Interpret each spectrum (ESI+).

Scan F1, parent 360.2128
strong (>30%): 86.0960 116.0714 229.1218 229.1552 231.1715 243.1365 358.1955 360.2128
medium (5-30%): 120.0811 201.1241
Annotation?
Best ion formula, uncertain: C16H30N3O6+. Retention 137 s.
Assigned peaks: 360.2128: C16H30N3O6+ precursor; 231.1715: C11H23N2O3+; 229.1552: C11H21N2O3+; 229.1218: C15H17O2+; 201.1241: C9H17N2O3+; 120.0811: C8H10N+; 116.0714: C5H10NO2+; 86.0960: C5H12N+
Chance of each structure for C16H29N3O6 [M+H]+: 0.10 Leu-Glu-Val, CC(C)CC(N)C(=O)NC(CCC(=O)O)C(=O)NC(C(=O)O)C(C)C; 0.06 Ile-Glu-Val, CCC(C)C(N)C(=O)NC(CCC(=O)O)C(=O)NC(C(=O)O)C(C)C; 0.06 Leu-Asp-Leu, CC(C)CC(N)C(=O)NC(CC(=O)O)C(=O)NC(CC(C)C)C(=O)O; 0.03 Glu-Ile-Val, CCC(C)C(NC(=O)C(N)CCC(=O)O)C(=O)NC(C(=O)O)C(C)C; 0.75 none of these

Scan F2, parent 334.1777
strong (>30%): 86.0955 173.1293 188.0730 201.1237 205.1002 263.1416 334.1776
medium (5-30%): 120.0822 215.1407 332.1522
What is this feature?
Likely formula C17H23N3O4 ([M+H]+, ion C17H24N3O4+). This scan alone may not settle the call. Retention 134 s.
Assigned peaks: 334.1776: C17H24N3O4+ precursor; 215.1407: C10H19N2O3+; 205.1002: C16H13+; 201.1237: C9H17N2O3+; 173.1293: C8H17N2O2+; 120.0822: C8H10N+; 86.0955: C5H12N+

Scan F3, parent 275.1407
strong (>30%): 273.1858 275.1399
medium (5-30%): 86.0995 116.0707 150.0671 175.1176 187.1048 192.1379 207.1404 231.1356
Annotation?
Best ion formula, uncertain: C15H19N2O3+. This scan alone may not settle the call. Retention 138 s.

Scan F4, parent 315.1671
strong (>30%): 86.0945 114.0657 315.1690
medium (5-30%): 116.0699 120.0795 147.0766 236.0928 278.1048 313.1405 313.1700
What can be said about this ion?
Low-mass fragments fit 116.0699 C5H10NO2+. Formula: undetermined. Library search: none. Retention 136 s.

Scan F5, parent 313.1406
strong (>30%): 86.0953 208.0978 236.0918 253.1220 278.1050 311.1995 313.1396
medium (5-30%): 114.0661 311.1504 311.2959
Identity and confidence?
Best ion formula, uncertain: C14H21N2O6+. This scan alone may not settle the call. Retention 138 s.

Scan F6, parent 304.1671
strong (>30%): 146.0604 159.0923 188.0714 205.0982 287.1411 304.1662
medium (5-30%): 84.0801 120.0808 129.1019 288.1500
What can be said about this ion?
Tentatively Val-trp, CC(C)C(N)C(=O)NC(Cc1c[nH]c2ccccc12)C(=O)O or a related isomer (C16H21N3O3, [M+H]+). Retention 139 s.
Assigned peaks: 304.1662: C16H22N3O3+ precursor; 287.1411: C16H19N2O3+; 205.0982: C11H13N2O2+; 188.0714: C11H10NO2+; 159.0923: C10H11N2+; 146.0604: C9H8NO+; 129.1019: C6H13N2O+; 120.0808: C8H10N+; 84.0801: C5H10N+
Chance of each structure for C16H21N3O3 [M+H]+: 0.36 Val-trp, CC(C)C(N)C(=O)NC(Cc1c[nH]c2ccccc12)C(=O)O; 0.05 2-(2-aminopentanoylamino)-3-(1H-indol-3-yl)propanoic acid, CCCC(N)C(=O)NC(Cc1c[nH]c2ccccc12)C(=O)O; 0.59 none of these

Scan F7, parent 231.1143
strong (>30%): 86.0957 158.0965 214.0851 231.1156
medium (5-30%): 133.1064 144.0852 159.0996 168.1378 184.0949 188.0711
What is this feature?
Candidate ion formulas, none certain: C13H15N2O2+ 0.91. The first would be C13H14N2O2 as [M+H]+. Assuming C13H15N2O2+: assigned ions: 214.0851 C13H12NO2+, 188.0711 C11H10NO2+, 158.0965 C11H12N+. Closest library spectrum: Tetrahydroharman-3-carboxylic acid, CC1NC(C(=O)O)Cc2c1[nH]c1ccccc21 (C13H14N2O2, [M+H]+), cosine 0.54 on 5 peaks; too weak to name it. Retention 137 s.

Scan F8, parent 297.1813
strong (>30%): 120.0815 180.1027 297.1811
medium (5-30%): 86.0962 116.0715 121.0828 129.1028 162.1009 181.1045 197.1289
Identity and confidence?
Likely formula C15H24N2O4 ([M+H]+, ion C15H25N2O4+). Retention 135 s.
Assigned peaks: 197.1289: C10H17N2O2+; 180.1027: C10H14NO2+; 129.1028: C6H13N2O+; 120.0815: C8H10N+; 116.0715: C5H10NO2+; 86.0962: C5H12N+
Chance of each structure for C15H21NO4 [M+NH4]+: 0.15 COC(=O)C(Cc1ccccc1)NC(=O)OC(C)(C)C; 0.85 none of these

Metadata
Source: Mus musculus
Mass spectrometer: maXis
Preparation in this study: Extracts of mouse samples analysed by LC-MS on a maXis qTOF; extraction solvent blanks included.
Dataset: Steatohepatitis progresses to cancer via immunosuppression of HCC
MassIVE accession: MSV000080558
